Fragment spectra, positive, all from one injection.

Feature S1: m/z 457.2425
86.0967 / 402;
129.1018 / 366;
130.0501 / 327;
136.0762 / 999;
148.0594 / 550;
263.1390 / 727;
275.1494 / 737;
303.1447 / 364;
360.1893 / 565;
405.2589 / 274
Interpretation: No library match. Formula: undetermined. Low-mass fragments fit 136.0762 C8H10NO+, 130.0501 C5H8NO3+, 86.0967 C5H12N+. Possible markers: 136.0762 (tyrosine immonium). Retention 225 s.

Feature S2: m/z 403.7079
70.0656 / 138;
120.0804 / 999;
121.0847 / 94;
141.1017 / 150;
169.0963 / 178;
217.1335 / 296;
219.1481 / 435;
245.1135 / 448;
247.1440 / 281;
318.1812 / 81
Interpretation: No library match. Formula: undetermined. Low-mass fragments fit 120.0804 C8H10N+, 70.0656 C4H8N+. Possible markers: 120.0804 (phenylalanine immonium). Retention 251 s.

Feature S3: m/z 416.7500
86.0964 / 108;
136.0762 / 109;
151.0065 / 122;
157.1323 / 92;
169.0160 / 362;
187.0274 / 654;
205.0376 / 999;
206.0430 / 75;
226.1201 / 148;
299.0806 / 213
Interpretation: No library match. Formula: undetermined. Low-mass fragments fit 136.0762 C8H10NO+, 86.0964 C5H12N+. Retention 216 s.

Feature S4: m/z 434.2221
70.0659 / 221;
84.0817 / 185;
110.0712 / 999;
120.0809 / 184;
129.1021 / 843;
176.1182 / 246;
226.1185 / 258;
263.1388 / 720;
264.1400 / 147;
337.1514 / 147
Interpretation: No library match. Formula: undetermined. Low-mass fragments fit 120.0809 C8H10N+, 84.0817 C5H10N+, 70.0659 C4H8N+. Possible markers: 120.0809 (phenylalanine immonium), 84.0817 (lysine or pipecolate immonium), 70.0659 (proline immonium). Retention 216 s.

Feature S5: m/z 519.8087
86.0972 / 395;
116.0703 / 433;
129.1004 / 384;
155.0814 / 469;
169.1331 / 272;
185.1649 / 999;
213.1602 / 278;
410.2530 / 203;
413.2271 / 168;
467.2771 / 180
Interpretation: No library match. Formula: undetermined. Low-mass fragments fit 116.0703 C5H10NO2+, 86.0972 C5H12N+. Possible markers: 86.0972 (leucine or isoleucine immonium). Retention 245 s.

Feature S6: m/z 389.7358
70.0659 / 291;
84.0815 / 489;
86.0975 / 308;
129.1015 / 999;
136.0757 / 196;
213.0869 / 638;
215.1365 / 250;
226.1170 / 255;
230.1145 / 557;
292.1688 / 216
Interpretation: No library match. Formula: undetermined. Low-mass fragments fit 84.0815 C5H10N+, 70.0659 C4H8N+. Possible markers: 84.0815 (lysine or pipecolate immonium), 70.0659 (proline immonium). Retention 226 s.

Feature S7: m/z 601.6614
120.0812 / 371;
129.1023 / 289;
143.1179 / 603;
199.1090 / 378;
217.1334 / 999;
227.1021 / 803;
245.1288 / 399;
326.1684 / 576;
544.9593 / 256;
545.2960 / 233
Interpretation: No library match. Formula: undetermined. Low-mass fragments fit 143.1179 C7H15N2O+, 129.1023 C6H13N2O+, 120.0812 C8H10N+. Possible markers: 120.0812 (phenylalanine immonium). Retention 255 s.

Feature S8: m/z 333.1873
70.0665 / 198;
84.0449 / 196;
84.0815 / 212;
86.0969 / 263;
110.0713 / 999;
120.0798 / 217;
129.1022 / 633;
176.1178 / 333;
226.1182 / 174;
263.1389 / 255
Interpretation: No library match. Formula: undetermined. Low-mass fragments fit 120.0798 C8H10N+, 86.0969 C5H12N+, 84.0815 C5H10N+, 84.0449 C4H6NO+. Possible markers: 120.0798 (phenylalanine immonium), 86.0969 (leucine or isoleucine immonium), 84.0815 (lysine or pipecolate immonium). Retention 211 s.

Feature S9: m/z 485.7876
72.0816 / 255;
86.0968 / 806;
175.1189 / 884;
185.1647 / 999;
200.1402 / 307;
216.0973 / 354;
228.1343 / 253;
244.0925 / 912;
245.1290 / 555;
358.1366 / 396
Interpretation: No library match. Formula: undetermined. Low-mass fragments fit 86.0968 C5H12N+, 72.0816 C4H10N+. Possible markers: 86.0968 (leucine or isoleucine immonium). Retention 221 s.

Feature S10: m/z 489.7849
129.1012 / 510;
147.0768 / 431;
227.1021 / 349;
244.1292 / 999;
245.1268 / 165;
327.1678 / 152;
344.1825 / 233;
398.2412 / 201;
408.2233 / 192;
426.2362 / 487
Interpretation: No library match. Formula: undetermined. Retention 228 s.

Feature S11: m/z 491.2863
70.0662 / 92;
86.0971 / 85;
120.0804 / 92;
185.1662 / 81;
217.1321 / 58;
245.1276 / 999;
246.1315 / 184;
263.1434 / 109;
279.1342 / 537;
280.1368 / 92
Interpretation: Ion formula probably C25H39N4O6+. (p = 0.56). Retention 213 s.
Peaks:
- 86.0971 C5H12N+
- 120.0804 C8H10N+
- 217.1321 C13H17N2O+
- 245.1276 C14H17N2O2+
- 263.1434 C19H19O+
- 279.1342 C14H19N2O4+

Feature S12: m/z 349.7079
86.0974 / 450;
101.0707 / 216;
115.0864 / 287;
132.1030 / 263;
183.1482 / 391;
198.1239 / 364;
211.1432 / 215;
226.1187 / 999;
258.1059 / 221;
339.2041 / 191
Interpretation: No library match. Formula: undetermined. Low-mass fragments fit 115.0864 C5H11N2O+, 101.0707 C4H9N2O+. Retention 232 s.

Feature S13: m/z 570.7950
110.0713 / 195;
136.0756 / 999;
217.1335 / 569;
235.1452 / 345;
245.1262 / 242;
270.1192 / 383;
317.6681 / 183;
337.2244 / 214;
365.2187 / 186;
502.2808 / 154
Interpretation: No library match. Formula: undetermined. Retention 239 s.

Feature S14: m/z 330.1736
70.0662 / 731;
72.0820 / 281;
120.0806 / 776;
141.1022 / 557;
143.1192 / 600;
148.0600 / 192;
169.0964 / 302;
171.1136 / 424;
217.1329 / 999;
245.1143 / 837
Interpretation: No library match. Formula: undetermined. Low-mass fragments fit 120.0806 C8H10N+. Possible markers: 120.0806 (phenylalanine immonium). Retention 222 s.

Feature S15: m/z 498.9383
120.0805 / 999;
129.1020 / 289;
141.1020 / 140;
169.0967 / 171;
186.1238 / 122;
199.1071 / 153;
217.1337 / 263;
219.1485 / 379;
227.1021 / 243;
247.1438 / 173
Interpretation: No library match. Formula: undetermined. Low-mass fragments fit 120.0805 C8H10N+. Possible markers: 120.0805 (phenylalanine immonium). Retention 256 s.

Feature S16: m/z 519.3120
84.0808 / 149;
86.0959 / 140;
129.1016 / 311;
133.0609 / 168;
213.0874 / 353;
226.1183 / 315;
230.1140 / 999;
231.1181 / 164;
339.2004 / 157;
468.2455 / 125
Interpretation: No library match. Formula: undetermined. Low-mass fragments fit 86.0959 C5H12N+, 84.0808 C5H10N+. Retention 226 s.

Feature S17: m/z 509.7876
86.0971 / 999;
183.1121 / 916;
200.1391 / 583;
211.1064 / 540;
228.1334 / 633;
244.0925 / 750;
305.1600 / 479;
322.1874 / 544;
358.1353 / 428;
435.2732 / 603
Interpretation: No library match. Formula: undetermined. Low-mass fragments fit 86.0971 C5H12N+. Possible markers: 86.0971 (leucine or isoleucine immonium). Retention 254 s.

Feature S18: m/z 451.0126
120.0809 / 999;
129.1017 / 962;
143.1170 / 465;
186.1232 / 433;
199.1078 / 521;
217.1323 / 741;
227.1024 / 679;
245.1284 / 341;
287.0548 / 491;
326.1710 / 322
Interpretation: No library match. Formula: undetermined. Low-mass fragments fit 120.0809 C8H10N+. Possible markers: 120.0809 (phenylalanine immonium). Retention 238 s.

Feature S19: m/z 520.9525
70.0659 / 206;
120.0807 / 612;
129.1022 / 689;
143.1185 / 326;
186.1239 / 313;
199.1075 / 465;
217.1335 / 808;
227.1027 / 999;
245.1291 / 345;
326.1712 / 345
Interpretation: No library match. Formula: undetermined. Low-mass fragments fit 143.1185 C7H15N2O+, 120.0807 C8H10N+, 70.0659 C4H8N+. Possible markers: 120.0807 (phenylalanine immonium), 70.0659 (proline immonium). Retention 241 s.

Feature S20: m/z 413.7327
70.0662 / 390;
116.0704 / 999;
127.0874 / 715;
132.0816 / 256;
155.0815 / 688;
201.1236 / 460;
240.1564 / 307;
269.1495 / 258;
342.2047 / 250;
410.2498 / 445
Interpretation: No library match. Formula: undetermined. Low-mass fragments fit 155.0815 C7H11N2O2+, 132.0816 C9H10N+, 127.0874 C6H11N2O+, 116.0704 C5H10NO2+. Retention 220 s.

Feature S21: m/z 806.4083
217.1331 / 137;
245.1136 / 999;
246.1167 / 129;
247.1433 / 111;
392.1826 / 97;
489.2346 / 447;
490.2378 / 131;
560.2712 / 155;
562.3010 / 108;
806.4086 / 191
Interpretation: Tentatively CC(NC(=O)C(NC(=O)C(N)Cc1ccccc1)C(C)C)C(=O)N1CCCC1C(=O)NC(Cc1ccccc1)C(=O)N1CCCC1C(=O)NC(CCC(=O)O)C(=O)O or a related isomer (C41H55N7O10, [M+H]+). (p = 0.60). Retention 252 s.
Peaks:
- 217.1331 C13H17N2O+
- 247.1433 C14H19N2O2+
- 489.2346 C24H33N4O7+
- 560.2712 C27H38N5O8+
- 806.4086 C41H56N7O10+ (precursor)
Ranked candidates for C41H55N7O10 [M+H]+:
- CC(NC(=O)C(NC(=O)C(N)Cc1ccccc1)C(C)C)C(=O)N1CCCC1C(=O)NC(Cc1ccccc1)C(=O)N1CCCC1C(=O)NC(CCC(=O)O)C(=O)O (60%)
- not listed (40%)

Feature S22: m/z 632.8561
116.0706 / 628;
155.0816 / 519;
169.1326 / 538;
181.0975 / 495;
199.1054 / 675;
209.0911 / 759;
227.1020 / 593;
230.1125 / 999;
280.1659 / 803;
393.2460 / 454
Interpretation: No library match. Formula: undetermined. Low-mass fragments fit 116.0706 C5H10NO2+. Retention 255 s.

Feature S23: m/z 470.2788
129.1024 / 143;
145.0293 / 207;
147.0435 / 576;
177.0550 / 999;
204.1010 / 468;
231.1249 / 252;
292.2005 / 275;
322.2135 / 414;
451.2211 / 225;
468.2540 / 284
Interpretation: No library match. Formula: undetermined. Low-mass fragments fit 129.1024 C6H13N2O+. Retention 231 s.

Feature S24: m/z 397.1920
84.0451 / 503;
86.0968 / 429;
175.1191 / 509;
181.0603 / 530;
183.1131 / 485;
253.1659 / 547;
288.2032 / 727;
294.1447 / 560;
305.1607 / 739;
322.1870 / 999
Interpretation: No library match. Formula: undetermined. Low-mass fragments fit 86.0968 C5H12N+, 84.0451 C4H6NO+. Possible markers: 86.0968 (leucine or isoleucine immonium), 84.0451 (glutamate or glutamine fragment). Retention 242 s.

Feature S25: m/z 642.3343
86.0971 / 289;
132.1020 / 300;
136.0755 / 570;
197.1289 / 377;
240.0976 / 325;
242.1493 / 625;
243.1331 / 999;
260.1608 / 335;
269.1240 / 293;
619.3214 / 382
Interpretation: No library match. Formula: undetermined. Low-mass fragments fit 132.1020 C6H14NO2+, 86.0971 C5H12N+. Possible markers: 86.0971 (leucine or isoleucine immonium). Retention 255 s.

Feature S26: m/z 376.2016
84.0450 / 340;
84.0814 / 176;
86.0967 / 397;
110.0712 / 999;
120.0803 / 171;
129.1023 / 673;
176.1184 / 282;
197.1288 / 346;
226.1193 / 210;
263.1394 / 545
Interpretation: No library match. Formula: undetermined. Low-mass fragments fit 129.1023 C6H13N2O+, 120.0803 C8H10N+, 86.0967 C5H12N+, 84.0814 C5H10N+, 84.0450 C4H6NO+. Possible markers: 120.0803 (phenylalanine immonium), 86.0967 (leucine or isoleucine immonium), 84.0814 (lysine or pipecolate immonium). Retention 219 s.

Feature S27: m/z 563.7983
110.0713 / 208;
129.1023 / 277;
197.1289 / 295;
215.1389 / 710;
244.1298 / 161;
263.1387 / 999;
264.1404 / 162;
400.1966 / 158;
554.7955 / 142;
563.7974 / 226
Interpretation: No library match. Formula: undetermined. Low-mass fragments fit 129.1023 C6H13N2O+. Retention 220 s.

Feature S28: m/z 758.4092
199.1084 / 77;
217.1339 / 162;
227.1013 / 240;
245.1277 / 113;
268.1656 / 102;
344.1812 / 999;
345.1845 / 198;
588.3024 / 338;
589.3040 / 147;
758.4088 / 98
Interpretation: Likely formula C37H55N7O10 ([M+H]+, ion C37H56N7O10+). Likely class: Carboxylic acids and derivatives. (p = 0.88). Retention 251 s.
Peaks:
- 199.1084 C9H15N2O3+
- 217.1339 C13H17N2O+
- 245.1277 C14H17N2O2+
- 268.1656 C13H22N3O3+
- 588.3024 C29H42N5O8+
- 758.4088 C37H56N7O10+ (precursor)
Ranked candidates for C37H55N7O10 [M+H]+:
- CC(NC(=O)C(N)C(C)C)C(=O)N1CCCC1C(=O)NC(Cc1ccccc1)C(=O)N1CCCC1C(=O)NC(CCC(=O)O)C(=O)NC(C(=O)O)C(C)C (in silico) (22%)
- not listed (78%)

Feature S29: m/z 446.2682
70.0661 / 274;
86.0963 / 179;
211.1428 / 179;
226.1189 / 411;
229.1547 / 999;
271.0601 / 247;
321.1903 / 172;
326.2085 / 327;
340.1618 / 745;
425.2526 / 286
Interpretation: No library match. Formula: undetermined. Low-mass fragments fit 86.0963 C5H12N+. Possible markers: 86.0963 (leucine or isoleucine immonium). Retention 250 s.

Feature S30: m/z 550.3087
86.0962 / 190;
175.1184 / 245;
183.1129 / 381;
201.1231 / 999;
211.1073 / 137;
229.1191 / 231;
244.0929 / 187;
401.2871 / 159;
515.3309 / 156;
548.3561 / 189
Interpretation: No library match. Formula: undetermined. Low-mass fragments fit 86.0962 C5H12N+. Possible markers: 86.0962 (leucine or isoleucine immonium). Retention 229 s.

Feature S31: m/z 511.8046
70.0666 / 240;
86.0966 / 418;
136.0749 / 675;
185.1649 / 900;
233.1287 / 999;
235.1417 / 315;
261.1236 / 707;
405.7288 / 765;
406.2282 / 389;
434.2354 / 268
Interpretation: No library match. Formula: undetermined. Low-mass fragments fit 86.0966 C5H12N+. Possible markers: 86.0966 (leucine or isoleucine immonium). Retention 257 s.

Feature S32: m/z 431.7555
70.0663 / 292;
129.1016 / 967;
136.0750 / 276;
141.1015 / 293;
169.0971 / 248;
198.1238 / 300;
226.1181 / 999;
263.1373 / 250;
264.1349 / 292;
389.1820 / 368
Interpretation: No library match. Formula: undetermined. Retention 214 s.

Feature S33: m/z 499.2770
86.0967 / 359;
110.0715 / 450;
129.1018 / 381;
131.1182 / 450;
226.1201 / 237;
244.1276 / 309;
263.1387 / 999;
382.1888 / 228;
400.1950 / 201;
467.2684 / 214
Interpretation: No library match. Formula: undetermined. Low-mass fragments fit 131.1182 C6H15N2O+, 86.0967 C5H12N+. Possible markers: 86.0967 (leucine or isoleucine immonium). Retention 211 s.

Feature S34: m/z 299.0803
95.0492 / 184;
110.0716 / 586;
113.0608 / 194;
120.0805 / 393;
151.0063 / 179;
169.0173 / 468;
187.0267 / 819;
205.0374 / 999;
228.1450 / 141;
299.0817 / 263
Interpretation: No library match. Formula candidates: C11H15N4O4S+ (77% of fragment height). Low-mass fragments fit 120.0805 C8H10N+. Possible markers: 120.0805 (phenylalanine immonium). Retention 216 s.

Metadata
Source given for the study: food metagenome
Instrument: maXis
Preparation in this study: Standard ethanol extraction of food; C18 reversed-phase UHPLC, Bruker maXis Impact, positive polarity LC-MS/MS.
Extract: ethanol
Method: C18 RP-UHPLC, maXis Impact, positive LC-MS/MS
Material: Egg_roll_with_chicken_or_turkey
Title: GFOP - Food - Plate13 complex
